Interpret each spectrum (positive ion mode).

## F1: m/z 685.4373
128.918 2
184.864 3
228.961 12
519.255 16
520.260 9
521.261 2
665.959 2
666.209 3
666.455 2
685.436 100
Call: The ion is C42H63NaO4P+. This ion alone may not settle the call. Observed at 390 s.

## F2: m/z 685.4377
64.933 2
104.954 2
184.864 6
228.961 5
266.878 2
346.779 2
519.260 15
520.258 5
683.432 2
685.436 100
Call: Tentative composition C42H63NaO4P+. This ion alone may not settle the call. Observed at 392 s.

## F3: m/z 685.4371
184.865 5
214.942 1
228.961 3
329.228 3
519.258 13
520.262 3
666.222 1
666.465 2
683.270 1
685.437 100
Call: Tentative composition C42H63NaO4P+. This ion alone may not settle the call. Observed at 394 s.

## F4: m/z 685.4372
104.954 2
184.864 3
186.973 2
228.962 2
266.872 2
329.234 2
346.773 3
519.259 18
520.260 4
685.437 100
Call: Tentative composition C42H63NaO4P+. This ion alone may not settle the call. Observed at 396 s.

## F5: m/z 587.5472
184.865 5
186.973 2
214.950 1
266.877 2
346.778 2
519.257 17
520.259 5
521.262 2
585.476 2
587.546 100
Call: Reads as inorganic or metal-containing ion. This scan alone may not settle the call. Confidence 0.78. Observed at 416 s.

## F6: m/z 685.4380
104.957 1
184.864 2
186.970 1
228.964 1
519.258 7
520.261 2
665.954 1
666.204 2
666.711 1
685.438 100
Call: The ion is C42H63NaO4P+. This ion alone may not settle the call. Observed at 425 s.

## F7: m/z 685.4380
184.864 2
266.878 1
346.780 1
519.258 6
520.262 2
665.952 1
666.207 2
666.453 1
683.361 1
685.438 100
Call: The ion is C42H63NaO4P+. This ion alone may not settle the call. Observed at 427 s.

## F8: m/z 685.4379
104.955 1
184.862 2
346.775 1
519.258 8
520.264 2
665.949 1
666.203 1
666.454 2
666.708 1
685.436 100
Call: Tentative composition C42H63NaO4P+. This ion alone may not settle the call. Observed at 429 s.

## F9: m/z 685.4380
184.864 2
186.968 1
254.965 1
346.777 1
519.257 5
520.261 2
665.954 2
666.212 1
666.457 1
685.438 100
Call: Tentative composition C42H63NaO4P+. This ion alone may not settle the call. Observed at 432 s.

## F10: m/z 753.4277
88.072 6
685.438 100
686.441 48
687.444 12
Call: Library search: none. Formula candidates: C40H67O9P2+ 0.11. Observed at 499 s.

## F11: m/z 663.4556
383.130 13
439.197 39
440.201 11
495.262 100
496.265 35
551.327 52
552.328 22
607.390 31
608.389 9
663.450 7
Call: Tentative composition C42H64O4P+. This spectrum alone may not be enough to confirm it. Observed at 504 s.

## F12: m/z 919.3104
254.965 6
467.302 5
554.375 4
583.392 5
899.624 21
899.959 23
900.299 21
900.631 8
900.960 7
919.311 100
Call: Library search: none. No confident formula. Observed at 522 s.

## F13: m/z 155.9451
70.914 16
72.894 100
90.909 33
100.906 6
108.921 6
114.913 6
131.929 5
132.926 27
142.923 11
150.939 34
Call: Reads as inorganic or metal-containing ion. Confidence 0.80. Observed at 570 s.

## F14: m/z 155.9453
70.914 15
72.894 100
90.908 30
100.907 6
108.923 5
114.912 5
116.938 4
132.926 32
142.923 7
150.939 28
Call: Reads as inorganic or metal-containing ion. Confidence 0.80. Observed at 572 s.

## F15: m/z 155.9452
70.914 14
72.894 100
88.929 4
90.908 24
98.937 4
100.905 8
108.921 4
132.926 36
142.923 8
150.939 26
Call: Reads as inorganic or metal-containing ion. Confidence 0.80. Observed at 573 s.

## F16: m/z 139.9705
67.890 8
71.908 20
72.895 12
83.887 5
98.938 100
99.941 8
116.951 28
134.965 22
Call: Reads as inorganic or metal-containing ion. Confidence 0.80. Observed at 576 s.

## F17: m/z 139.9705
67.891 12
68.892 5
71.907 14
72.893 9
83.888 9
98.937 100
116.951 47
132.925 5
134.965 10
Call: Reads as inorganic or metal-containing ion. Confidence 0.80. Observed at 578 s.

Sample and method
MS platform: impact HD
Run type: pooled QC
Title: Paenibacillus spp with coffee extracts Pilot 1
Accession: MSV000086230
